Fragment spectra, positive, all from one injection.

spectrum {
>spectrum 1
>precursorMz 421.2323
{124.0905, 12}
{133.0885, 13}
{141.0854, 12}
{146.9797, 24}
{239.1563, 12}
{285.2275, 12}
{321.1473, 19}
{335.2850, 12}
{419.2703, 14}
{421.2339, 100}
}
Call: Tentative composition C18H39NaO7P+. A better scan would help confirm this. tR 9.6 min.

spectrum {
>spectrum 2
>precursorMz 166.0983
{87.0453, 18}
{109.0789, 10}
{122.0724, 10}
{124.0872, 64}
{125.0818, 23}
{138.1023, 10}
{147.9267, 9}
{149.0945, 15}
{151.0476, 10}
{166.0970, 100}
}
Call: Likely formula C8H11N3O ([M+H]+, ion C8H12N3O+). A better scan would help confirm this. Estimated probability 0.87. tR 9.8 min.
Fragment ions: 166.0970 C8H12N3O+ precursor | 149.0945 C8H11N3+• | 138.1023 C7H12N3+ | 124.0872 C6H10N3+
Possible structures for C8H11N3O [M+H]+ (probability): N-(2,5-dimethylpyrimidin-4-yl)acetamide, CC(=O)Nc1nc(C)ncc1C (in silico) 0.06 | N-(4,6-dimethylpyrimidin-2-yl)acetamide, CC(=O)Nc1nc(C)cc(C)n1 0.04 | not listed 0.90

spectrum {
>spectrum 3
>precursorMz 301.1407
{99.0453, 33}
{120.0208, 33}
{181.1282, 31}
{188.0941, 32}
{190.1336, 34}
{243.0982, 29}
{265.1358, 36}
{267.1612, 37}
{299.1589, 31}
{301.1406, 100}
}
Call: Tentative composition C16H22NaO4+. A better scan would help confirm this. Much of the strong signal is not assigned to this ion. tR 9.8 min.

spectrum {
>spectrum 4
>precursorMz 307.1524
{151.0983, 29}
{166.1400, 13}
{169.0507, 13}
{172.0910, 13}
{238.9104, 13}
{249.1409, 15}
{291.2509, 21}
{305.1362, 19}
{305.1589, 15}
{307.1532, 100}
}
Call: Tentative composition C15H24NaO5+. A better scan would help confirm this. tR 9.8 min.

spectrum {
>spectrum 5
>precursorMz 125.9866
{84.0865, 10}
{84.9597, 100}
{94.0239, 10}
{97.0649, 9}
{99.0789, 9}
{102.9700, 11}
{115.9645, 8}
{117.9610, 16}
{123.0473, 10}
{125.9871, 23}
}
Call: Likely inorganic or metal-containing ion. A better scan would help confirm this. Estimated probability 0.77. tR 10.0 min.

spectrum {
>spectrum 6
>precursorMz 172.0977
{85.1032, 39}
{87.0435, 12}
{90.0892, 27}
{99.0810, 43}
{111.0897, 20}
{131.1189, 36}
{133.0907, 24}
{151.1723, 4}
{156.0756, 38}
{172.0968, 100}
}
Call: Tentative composition C8H14NO3+. tR 9.7 min.

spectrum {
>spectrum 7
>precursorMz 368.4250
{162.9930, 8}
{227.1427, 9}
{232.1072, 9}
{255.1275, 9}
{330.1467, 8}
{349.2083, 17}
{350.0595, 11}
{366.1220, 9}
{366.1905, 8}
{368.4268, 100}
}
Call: Tentative composition C25H54N+. tR 9.9 min.

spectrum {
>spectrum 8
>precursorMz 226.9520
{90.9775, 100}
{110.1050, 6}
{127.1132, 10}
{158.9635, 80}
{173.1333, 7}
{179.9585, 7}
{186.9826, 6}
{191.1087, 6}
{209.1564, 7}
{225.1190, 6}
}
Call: Reads as salt cluster ion (C3HO4F3Na3+). A better scan would help confirm this. Estimated probability 0.95. tR 9.9 min.

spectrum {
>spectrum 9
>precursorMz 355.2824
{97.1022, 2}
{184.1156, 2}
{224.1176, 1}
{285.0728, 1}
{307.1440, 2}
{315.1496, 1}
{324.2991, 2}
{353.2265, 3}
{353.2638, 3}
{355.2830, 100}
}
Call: Tentative composition C19H40NaO4+. Another ion of the same compound would help confirm this. tR 9.6 min.

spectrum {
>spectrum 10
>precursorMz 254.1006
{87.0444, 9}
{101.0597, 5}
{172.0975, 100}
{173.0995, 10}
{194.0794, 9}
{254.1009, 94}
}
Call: Tentatively 2-[acetyl(2-acetyloxyethyl)amino]ethyl acetate, CC(=O)OCCN(CCOC(C)=O)C(C)=O (C10H17NO5, [M+Na]+). Estimated probability 0.62. tR 9.6 min.
Fragment ions: 254.1009 C10H17NNaO5+ precursor | 194.0794 C8H13NNaO3+ | 172.0975 C8H14NO3+ | 101.0597 C5H9O2+ | 87.0444 C4H7O2+
Possible structures for C10H17NO5 [M+Na]+ (probability): 2-[acetyl(2-acetyloxyethyl)amino]ethyl acetate, CC(=O)OCCN(CCOC(C)=O)C(C)=O 0.62 | not listed 0.38

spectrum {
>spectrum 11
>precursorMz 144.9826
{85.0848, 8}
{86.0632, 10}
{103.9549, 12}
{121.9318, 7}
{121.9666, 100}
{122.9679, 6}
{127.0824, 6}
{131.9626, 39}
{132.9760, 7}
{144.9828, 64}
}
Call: Reads as iron adduct ion (FeC3H7NO2+). Estimated probability 0.95. tR 9.8 min.

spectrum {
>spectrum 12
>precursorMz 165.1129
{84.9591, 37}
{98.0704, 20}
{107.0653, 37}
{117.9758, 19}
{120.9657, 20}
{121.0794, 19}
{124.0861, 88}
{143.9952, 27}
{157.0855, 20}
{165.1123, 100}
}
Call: Tentative composition C8H13N4+. A better scan would help confirm this. Much of the strong signal is not assigned to this ion. tR 10.0 min.

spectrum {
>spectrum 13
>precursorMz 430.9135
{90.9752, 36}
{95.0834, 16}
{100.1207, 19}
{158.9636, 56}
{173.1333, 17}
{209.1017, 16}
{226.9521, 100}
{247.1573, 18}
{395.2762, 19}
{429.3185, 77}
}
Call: Likely inorganic or metal-containing ion. A better scan would help confirm this. Estimated probability 0.77. tR 9.9 min.

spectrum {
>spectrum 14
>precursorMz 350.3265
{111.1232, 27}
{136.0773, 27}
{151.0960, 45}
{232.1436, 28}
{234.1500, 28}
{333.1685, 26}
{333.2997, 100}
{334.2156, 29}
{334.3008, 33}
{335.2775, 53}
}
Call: Tentative composition C19H44NO4+. A better scan would help confirm this. tR 9.8 min.

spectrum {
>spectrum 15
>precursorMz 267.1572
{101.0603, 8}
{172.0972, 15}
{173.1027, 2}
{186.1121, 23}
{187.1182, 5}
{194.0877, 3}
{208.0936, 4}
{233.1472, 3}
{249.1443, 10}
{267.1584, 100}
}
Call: Low-mass fragments fit 101.0603 C5H9O2+. tR 9.8 min.

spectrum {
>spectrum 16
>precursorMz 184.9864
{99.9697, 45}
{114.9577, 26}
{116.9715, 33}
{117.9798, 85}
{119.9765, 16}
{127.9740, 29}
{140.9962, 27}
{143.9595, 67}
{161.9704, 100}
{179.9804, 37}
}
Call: Likely inorganic or metal-containing ion. Estimated probability 0.80. tR 10.0 min.

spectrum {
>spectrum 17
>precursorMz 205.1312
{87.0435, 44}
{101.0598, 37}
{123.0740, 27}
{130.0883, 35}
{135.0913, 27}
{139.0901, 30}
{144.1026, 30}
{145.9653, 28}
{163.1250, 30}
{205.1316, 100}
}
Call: Low-mass fragments fit 144.1026 C7H14NO2+, 135.0913 C8H11N2+. tR 9.9 min.

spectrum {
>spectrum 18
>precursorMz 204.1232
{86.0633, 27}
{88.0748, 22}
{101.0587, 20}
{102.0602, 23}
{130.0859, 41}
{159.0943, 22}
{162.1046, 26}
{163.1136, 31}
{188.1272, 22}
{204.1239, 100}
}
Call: The ion is C9H18NO4+. Much of the strong signal is not assigned to this ion. tR 9.9 min.

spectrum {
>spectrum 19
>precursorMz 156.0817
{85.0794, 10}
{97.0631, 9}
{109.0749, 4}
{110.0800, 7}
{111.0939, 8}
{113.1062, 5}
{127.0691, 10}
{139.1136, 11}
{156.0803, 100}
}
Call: Tentative composition C11H10N+. A better scan would help confirm this. tR 9.9 min.

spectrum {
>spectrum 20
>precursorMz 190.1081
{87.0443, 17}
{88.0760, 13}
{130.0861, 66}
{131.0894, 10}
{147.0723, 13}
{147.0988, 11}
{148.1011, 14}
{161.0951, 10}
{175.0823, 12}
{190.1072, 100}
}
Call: The ion is C8H16NO4+. tR 9.7 min.

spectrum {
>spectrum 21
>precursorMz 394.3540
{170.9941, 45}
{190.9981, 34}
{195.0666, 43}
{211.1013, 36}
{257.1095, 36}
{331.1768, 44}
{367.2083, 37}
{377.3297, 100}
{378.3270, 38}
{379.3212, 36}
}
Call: Tentative composition C21H48NO5+. This spectrum alone may not be enough to confirm it. Much of the strong signal is not assigned to this ion. tR 10.0 min.

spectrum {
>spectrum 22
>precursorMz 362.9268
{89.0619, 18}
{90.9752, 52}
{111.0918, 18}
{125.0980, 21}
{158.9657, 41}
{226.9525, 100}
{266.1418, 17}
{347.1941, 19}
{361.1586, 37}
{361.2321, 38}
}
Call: Likely inorganic or metal-containing ion. A better scan would help confirm this. Estimated probability 0.78. tR 9.9 min.

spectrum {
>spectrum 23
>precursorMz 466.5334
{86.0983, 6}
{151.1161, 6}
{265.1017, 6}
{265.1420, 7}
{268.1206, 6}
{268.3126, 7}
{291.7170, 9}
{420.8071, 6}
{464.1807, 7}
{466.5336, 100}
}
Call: Tentative composition C32H68N+. A better scan would help confirm this. tR 9.7 min.

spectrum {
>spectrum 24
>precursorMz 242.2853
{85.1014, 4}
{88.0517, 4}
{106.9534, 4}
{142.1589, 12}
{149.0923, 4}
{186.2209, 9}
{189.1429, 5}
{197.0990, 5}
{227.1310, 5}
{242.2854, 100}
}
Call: The ion is C16H36N+. tR 9.9 min.

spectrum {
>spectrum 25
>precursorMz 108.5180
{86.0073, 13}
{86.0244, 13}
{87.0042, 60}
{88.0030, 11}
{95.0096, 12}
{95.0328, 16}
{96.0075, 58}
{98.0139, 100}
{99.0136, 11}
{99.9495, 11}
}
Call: Unknown. tR 10.0 min.

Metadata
Listed for the study as a whole: Homo sapiens, environmental samples
Acquired on: maXis
Preparation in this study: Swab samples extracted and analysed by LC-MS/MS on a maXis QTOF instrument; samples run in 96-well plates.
Material: house wall surface
Data set: Amazon skin and environmental samples
